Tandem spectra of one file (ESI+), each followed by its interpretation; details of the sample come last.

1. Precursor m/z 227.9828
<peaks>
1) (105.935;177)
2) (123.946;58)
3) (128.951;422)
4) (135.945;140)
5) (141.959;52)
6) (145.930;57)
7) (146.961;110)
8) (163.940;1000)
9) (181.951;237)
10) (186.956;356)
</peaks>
Reads as inorganic or metal-containing ion. Estimated probability 0.80. Retention time: 4.0 min.

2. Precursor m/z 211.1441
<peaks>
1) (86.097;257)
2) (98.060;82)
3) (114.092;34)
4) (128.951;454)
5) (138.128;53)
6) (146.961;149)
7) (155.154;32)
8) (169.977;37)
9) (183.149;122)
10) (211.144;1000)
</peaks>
Likely formula C11H18N2O2 ([M+H]+, ion C11H19N2O2+). Retention time: 6.0 min.

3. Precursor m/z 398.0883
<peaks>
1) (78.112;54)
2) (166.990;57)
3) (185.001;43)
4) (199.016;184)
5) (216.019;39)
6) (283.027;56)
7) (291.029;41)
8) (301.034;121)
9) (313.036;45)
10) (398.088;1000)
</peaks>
Formula candidates: C12H22N3O8P2+ (score 0.12, explains 82%). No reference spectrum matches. Retention time: 3.0 min.

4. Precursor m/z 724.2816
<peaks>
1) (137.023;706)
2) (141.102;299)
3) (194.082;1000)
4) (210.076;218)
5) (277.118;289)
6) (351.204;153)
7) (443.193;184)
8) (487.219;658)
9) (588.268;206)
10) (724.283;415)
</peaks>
Ion formula probably C35H42N5O12+. Estimated probability 0.59. Retention time: 6.7 min.
Peak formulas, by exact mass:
  137.023 = C7H5O3+
  141.102 = C7H13N2O+
  194.082 = C10H12NO3+
  210.076 = C10H12NO4+
  277.118 = C14H17N2O4+
  588.268 = C28H38N5O9+
  724.283 = precursor

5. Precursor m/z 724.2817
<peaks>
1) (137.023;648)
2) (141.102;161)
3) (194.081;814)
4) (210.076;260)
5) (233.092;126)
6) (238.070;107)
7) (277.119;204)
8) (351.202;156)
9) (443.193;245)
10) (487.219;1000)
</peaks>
Ion formula probably C35H42N5O12+. Estimated probability 0.59. Retention time: 6.9 min.
Peak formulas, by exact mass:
  137.023 = C7H5O3+
  141.102 = C7H13N2O+
  194.081 = C10H12NO3+
  210.076 = C10H12NO4+
  233.092 = C12H13N2O3+
  277.119 = C14H17N2O4+

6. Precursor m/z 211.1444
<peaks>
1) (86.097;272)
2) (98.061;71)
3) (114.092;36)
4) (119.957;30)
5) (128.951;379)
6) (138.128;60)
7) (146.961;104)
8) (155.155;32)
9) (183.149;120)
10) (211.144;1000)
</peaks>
Likely formula C11H18N2O2 ([M+H]+, ion C11H19N2O2+). Estimated probability 0.92. Retention time: 7.2 min.
Peak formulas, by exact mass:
  86.097 = C5H12N+
  98.061 = C5H8NO+
  114.092 = C6H12NO+ (loss of C5H7NO)
  138.128 = C9H16N+ (loss of C2H3NO2)
  155.155 = C9H19N2+ (loss of C2O2)
  183.149 = C10H19N2O+ (loss of CO)
  211.144 = precursor

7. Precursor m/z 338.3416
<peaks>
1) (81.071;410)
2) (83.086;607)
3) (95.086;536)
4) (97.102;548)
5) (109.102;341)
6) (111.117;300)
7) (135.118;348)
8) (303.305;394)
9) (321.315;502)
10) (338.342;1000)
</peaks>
Likely formula C22H43NO ([M+H]+, ion C22H44NO+). Estimated probability 0.96. Retention time: 7.9 min.
Peak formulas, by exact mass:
  81.071 = C6H9+
  83.086 = C6H11+
  95.086 = C7H11+
  97.102 = C7H13+
  109.102 = C8H13+
  111.117 = C8H15+
  135.118 = C10H15+
  303.305 = C22H39+ (loss of H2O + NH3)
  321.315 = C22H41O+ (loss of NH3)
  338.342 = precursor

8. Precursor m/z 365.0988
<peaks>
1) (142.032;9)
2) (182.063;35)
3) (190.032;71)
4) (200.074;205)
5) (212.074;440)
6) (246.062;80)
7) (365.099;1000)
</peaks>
Ion formula probably C17H21N2O3S2+. Estimated probability 0.80. Retention time: 7.4 min.
Peak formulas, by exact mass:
  182.063 = C9H12NOS+
  190.032 = C10H8NOS+
  200.074 = C9H14NO2S+
  212.074 = C10H14NO2S+
  246.062 = C10H16NO2S2+
  365.099 = precursor

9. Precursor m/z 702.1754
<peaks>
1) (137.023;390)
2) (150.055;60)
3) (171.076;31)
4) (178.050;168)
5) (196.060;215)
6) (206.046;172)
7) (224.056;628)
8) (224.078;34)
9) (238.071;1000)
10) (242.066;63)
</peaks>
Likely formula C31H31N3O16 ([M+H]+, ion C31H32N3O16+). This scan alone may not settle the call. Estimated probability 0.88. Retention time: 6.6 min.
Peak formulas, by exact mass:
  137.023 = C7H5O3+
  150.055 = C8H8NO2+
  178.050 = C9H8NO3+
  196.060 = C9H10NO4+
  206.046 = C10H8NO4+
  224.056 = C10H10NO5+
  238.071 = C11H12NO5+
  242.066 = C10H12NO6+
Structure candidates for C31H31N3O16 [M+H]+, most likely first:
  COC(=O)C(COC(=O)C(COC(=O)C(CO)NC(=O)c1cccc(O)c1O)NC(=O)c1cccc(O)c1O)NC(=O)c1cccc(O)c1O (in silico): 0.18
  not listed: 0.82

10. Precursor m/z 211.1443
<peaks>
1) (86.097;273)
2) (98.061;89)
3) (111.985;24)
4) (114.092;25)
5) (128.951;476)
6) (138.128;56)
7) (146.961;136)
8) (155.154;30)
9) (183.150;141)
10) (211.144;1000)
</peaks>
Likely formula C11H18N2O2 ([M+H]+, ion C11H19N2O2+). Retention time: 6.8 min.

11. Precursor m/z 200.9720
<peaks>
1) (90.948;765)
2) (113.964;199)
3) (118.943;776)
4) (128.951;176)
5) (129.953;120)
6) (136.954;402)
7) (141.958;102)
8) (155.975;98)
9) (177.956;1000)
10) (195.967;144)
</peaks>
Reads as inorganic or metal-containing ion. Estimated probability 0.80. Retention time: 2.5 min.

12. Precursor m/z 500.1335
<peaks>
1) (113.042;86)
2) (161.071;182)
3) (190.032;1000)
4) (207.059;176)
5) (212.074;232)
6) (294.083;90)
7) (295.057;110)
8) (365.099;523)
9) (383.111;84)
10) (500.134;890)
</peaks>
Likely formula C21H29N3O5S3 ([M+H]+, ion C21H30N3O5S3+). Estimated probability 0.75. Retention time: 7.0 min.
Peak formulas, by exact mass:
  113.042 = C6H9S+
  161.071 = C9H9N2O+
  190.032 = C10H8NOS+
  207.059 = C10H11N2OS+
  212.074 = C10H14NO2S+
  294.083 = C11H20NO4S2+
  295.057 = C13H15N2O2S2+
  365.099 = C17H21N2O3S2+
  383.111 = C17H23N2O4S2+
  500.134 = precursor

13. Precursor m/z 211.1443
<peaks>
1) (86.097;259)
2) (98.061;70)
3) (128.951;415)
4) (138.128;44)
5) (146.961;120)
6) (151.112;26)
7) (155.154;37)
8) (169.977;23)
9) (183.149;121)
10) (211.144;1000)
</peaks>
Likely formula C11H18N2O2 ([M+H]+, ion C11H19N2O2+). Retention time: 6.1 min.

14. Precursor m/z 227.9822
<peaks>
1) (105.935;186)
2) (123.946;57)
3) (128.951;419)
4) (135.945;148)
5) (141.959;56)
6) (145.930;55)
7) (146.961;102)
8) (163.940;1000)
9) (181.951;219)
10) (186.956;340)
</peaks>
Reads as inorganic or metal-containing ion. Estimated probability 0.80. Retention time: 4.1 min.

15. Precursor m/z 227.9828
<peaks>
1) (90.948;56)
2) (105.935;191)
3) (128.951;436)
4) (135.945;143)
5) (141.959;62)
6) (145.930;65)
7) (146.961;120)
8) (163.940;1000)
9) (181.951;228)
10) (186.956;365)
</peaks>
Reads as inorganic or metal-containing ion. Estimated probability 0.80. Retention time: 3.9 min.

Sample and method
MS platform: Q Exactive
Material: siderophore standard mix (apo form)
Run type: standard
Method: chelomics
Study: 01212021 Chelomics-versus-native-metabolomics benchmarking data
